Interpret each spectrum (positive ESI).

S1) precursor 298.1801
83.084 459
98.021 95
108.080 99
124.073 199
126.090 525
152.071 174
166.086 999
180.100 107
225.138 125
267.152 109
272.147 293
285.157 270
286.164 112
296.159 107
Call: By mass alone: 166.086 C9H12NO2+, 126.090 C7H12NO+, 108.080 C7H10N+, 83.084 C6H11+. Elutes at 4.4 min.

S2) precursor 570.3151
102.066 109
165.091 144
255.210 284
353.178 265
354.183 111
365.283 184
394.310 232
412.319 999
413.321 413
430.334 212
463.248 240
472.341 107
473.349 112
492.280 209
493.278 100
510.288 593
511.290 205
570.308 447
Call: Losses from the precursor: C2H4O2 to 510.288. Elutes at 4.7 min.

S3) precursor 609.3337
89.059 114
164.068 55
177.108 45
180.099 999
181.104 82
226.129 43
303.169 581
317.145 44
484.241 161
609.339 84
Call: Likely formula C33H44N4O7 ([M+H]+, ion C33H45N4O7+). Class: Tetrapyrroles and derivatives. Elutes at 4.8 min.
Fragment ions: m/z 303.169 C17H23N2O3+ | m/z 180.099 C10H14NO2+ | m/z 164.068 C9H10NO2+
Structure candidates for C33H44N4O7 [M+H]+, most likely first: CCC1=C(C)C(Cc2[nH]c(Cc3[nH]c(CC4NC(=O)C(C)=C4CCO)c(C)c3CCC(=O)O)c(CCC(=O)O)c2C)NC1=O: 30% | CC=C1C(=O)NC(Cc2[nH]c(Cc3[nH]c(=CC4NC(=O)C(C)C4CC)c(=CO)c3CCC(=O)O)c(CCC(=O)O)c2C)C1C: 4% | CCC1C(=O)NC(Cc2[nH]c(Cc3[nH]c(C=C4NC(=O)C(C)C4CC)c(C)c3CCC(=O)O)c(CCC(=O)O)c2C)C1=CO: 4% | not listed: 62%

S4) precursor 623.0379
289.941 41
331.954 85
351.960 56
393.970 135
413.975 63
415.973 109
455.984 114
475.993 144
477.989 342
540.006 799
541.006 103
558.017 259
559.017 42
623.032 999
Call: Reads as inorganic or metal-containing ion. This scan alone may not settle the call. Elutes at 4.8 min.

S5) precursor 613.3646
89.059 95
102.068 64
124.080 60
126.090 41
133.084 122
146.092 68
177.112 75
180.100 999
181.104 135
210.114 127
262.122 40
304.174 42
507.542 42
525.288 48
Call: Ion formula probably C33H49N4O7+. This scan alone may not settle the call. Elutes at 4.8 min.
Fragment ions: m/z 525.288 C30H41N2O6+ loss of C3H8N2O | m/z 304.174 C14H26NO6+ | m/z 210.114 C14H14N2+• | m/z 180.100 C10H14NO2+ | m/z 126.090 C7H12NO+

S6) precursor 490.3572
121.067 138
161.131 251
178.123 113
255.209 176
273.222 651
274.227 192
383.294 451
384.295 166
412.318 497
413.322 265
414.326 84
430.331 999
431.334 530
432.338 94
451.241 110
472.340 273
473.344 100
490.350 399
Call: The ion is C29H48NO5+. This scan alone may not settle the call. Elutes at 4.9 min.

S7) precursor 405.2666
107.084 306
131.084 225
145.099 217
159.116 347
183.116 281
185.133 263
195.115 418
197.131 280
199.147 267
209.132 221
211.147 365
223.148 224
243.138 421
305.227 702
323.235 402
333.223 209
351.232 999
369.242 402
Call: The ion is C24H37O5+. Elutes at 4.9 min.

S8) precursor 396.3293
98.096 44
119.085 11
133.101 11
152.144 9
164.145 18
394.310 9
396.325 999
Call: Ion formula probably C27H42NO+. Elutes at 5.0 min.
Fragment ions: m/z 396.325 precursor | m/z 133.101 C10H13+ | m/z 119.085 C9H11+ | m/z 98.096 C6H12N+
Structure candidates, most likely first: CC1CCC2C(C)C3=C(CC4C5CCC6CC(=O)CCC6(C)C5CCC34C)N2C1 as [M+H]+: 16% | CC1CCC(C(C)C2CCC3C4CCC5=CC(=O)C=CC5(C)C4CCC23C)NC1 as [M+H]+: 9% | CC1CCC2C(C)C3C(CC4C5CCC6CC=CC(=O)C6(C)C5CCC43C)N2C1 as [M+H]+: 6% | Ebeiedinone, CC1CCC2C(C)C3CCC4C(CC5C4CC(=O)C4CC(O)CCC45C)C3CN2C1 as [M+H-H2O]+: 3% | not listed: 66%

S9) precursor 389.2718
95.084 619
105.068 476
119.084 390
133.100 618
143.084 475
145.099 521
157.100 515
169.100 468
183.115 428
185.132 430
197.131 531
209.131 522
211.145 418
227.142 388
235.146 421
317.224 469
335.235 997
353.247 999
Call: The ion is C24H37O4+. Class: Steroids and steroid derivatives. Elutes at 5.1 min.
Fragment ions: m/z 335.235 C24H31O+ loss of 3 H2O | m/z 317.224 C24H29+ loss of H8O4 | m/z 227.142 C16H19O+ | m/z 211.145 C16H19+ | m/z 209.131 C16H17+ | m/z 197.131 C15H17+ | m/z 185.132 C14H17+ | m/z 183.115 C14H15+ | m/z 169.100 C13H13+ | m/z 157.100 C12H13+ | m/z 145.099 C11H13+ | m/z 143.084 C11H11+ | m/z 133.100 C10H13+ | m/z 119.084 C9H11+ | m/z 105.068 C8H9+ | m/z 95.084 C7H11+

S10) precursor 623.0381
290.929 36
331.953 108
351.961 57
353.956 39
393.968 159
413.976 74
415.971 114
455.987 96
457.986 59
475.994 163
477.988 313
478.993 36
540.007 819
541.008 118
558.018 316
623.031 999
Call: Reads as inorganic or metal-containing ion. This scan alone may not settle the call. Elutes at 5.3 min.

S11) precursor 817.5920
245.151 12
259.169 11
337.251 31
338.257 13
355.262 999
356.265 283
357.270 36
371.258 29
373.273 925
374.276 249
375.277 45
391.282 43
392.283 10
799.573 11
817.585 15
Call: The ion is C48H81O10+. This scan alone may not settle the call. Elutes at 5.4 min.

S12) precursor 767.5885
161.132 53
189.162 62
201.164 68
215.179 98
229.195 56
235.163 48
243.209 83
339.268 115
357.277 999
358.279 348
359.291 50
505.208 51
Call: Tentatively CC(CCC(=O)OC1CCC2(C)C(CCC3C2CC(O)C2(C)C(C(C)CCC(=O)O)CCC32)C1)C1CCC2C3CCC4CC(O)CCC4(C)C3CC(O)C12C or a related isomer (C48H78O7, [M+H]+). Class: Steroids and steroid derivatives. Elutes at 5.6 min.
Fragment ions: m/z 359.291 C24H39O2+ | m/z 357.277 C24H37O2+ | m/z 243.209 C18H27+ | m/z 215.179 C16H23+ | m/z 189.162 C14H21+ | m/z 161.132 C12H17+
Structure candidates for C48H78O7 [M+H]+, most likely first: CC(CCC(=O)OC1CCC2(C)C(C1)CC(O)C1C2CCC2(C)C(C(C)CCC(=O)O)CCC12)C1CCC2C3C(O)CC4CC(O)CCC4(C)C3CCC12C: 12% | CC(CCC(=O)OC1CCC2(C)C(CCC3C2CC(O)C2(C)C(C(C)CCC(=O)O)CCC32)C1)C1CCC2C3CCC4CC(O)CCC4(C)C3CC(O)C12C: 8% | CC(CCC(=O)O)C1CCC2C3C(O)CC4CC(OC(=O)CCC(C)C5CCC6C7CCC8CC(O)CCC8(C)C7CC(O)C56C)CCC4(C)C3CCC12C: 3% | CC(CCC(=O)OC1CCC2(C)C(C1)CC(O)C1C2CCC2(C)C(C(C)CCC(=O)O)CCC12)C1CCC2C3CC(O)C4CC(O)CCC4(C)C3CCC12C: 3% | CC(CCC(=O)OC1CC2CC(O)CCC2(C)C2CCC3(C)C(C(C)CCC(=O)O)CCC3C12)C1CCC2C3C(O)CC4CC(O)CCC4(C)C3CCC12C: 3% | not listed: 71%

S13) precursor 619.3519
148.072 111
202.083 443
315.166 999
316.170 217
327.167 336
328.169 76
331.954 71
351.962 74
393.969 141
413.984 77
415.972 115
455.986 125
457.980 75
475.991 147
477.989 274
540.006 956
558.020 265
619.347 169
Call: [M+Na]+ of C33H48N4O6; best candidate, uncertain: Stercobilinogen, CCC1C(=O)NC(Cc2[nH]c(Cc3[nH]c(CC4NC(=O)C(C)C4CC)c(C)c3CCC(=O)O)c(CCC(=O)O)c2C)C1C. Elutes at 5.7 min.

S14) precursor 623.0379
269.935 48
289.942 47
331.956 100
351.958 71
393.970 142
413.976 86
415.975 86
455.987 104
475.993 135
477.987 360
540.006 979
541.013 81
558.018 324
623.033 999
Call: Reads as inorganic or metal-containing ion. This scan alone may not settle the call. Elutes at 5.8 min.

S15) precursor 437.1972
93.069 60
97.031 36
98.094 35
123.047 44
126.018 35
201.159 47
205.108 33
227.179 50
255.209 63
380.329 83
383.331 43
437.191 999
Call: Ion formula probably C24H30NaO6+. This scan alone may not settle the call. Elutes at 6.1 min.

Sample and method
Species: Homo sapiens
Mass spectrometer: maXis
Material: feces
Clinical group: ulcerative colitis
Study: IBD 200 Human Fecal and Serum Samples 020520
